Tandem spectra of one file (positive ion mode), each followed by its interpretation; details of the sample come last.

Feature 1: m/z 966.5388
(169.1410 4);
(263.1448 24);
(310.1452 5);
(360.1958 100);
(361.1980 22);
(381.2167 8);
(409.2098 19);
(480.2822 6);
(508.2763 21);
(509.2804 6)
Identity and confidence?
Best ion formula, uncertain: C48H72N9O12+. A better scan would help confirm this. Elutes at 4.3 min.

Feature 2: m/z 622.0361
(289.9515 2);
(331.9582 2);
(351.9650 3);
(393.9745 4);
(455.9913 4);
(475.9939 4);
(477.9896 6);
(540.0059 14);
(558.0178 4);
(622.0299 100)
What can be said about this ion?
Reads as inorganic or metal-containing ion. A better scan would help confirm this. Elutes at 5.7 min.

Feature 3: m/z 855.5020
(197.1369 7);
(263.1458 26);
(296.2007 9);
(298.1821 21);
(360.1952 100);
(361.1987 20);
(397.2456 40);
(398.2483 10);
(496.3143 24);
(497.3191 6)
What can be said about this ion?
Likely formula C43H66N8O10 ([M+H]+, ion C43H67N8O10+). Elutes at 4.0 min.
Possible structures for C43H66N8O10 [M+H]+ (probability): CC(C)C(NC(=O)C(NC(=O)C1CCCN1C(=O)C(N)C(C)O)C(C)C)C(=O)NC(C(=O)N1CCCC1C(=O)N1CCCC1C(=O)NC(Cc1ccccc1)C(=O)O)C(C)C 16% | none of these 84%

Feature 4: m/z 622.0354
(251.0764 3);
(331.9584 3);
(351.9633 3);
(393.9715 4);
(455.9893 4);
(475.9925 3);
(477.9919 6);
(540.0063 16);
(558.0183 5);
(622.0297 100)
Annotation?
Reads as inorganic or metal-containing ion. A better scan would help confirm this. Elutes at 7.0 min.

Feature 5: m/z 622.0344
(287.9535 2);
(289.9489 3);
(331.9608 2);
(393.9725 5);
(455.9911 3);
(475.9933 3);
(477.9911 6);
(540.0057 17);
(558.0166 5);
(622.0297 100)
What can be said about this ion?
Reads as inorganic or metal-containing ion. A better scan would help confirm this. Elutes at 5.1 min.

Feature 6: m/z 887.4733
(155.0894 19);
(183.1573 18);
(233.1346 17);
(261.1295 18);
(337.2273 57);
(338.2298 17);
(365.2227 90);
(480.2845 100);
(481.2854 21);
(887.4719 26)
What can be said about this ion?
Best ion formula, uncertain: C46H63N8O10+. A better scan would help confirm this. Elutes at 4.1 min.
Possible structures for C46H62N8O10 [M+H]+ (probability): CCC(C)C(NC(=O)C1CCCN1C(=O)CNC(=O)C1CCCN1C(=O)C(Cc1ccccc1)NC(=O)C1CCCN1C(=O)C(N)Cc1ccc(O)cc1)C(=O)N1CCCC1C(=O)O 26% | none of these 74%

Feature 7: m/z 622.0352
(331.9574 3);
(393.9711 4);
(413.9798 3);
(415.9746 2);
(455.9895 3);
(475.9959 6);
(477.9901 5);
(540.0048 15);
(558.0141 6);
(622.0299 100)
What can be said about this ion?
Reads as inorganic or metal-containing ion. A better scan would help confirm this. Elutes at 6.4 min.

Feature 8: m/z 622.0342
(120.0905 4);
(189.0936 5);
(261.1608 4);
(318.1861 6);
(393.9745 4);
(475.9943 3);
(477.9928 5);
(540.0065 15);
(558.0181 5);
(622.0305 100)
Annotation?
Reads as inorganic or metal-containing ion. Elutes at 3.9 min.

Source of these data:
Organisms in the study include: Xanthomonas retroflexus, Paenibacillus amylolyticus
MS platform: microTOF LC
Time: 48 h
Extract: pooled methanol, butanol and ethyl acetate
Medium: 50% tryptic soy agar
Data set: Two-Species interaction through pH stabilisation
Keywords: Metabolomics, Bacteria
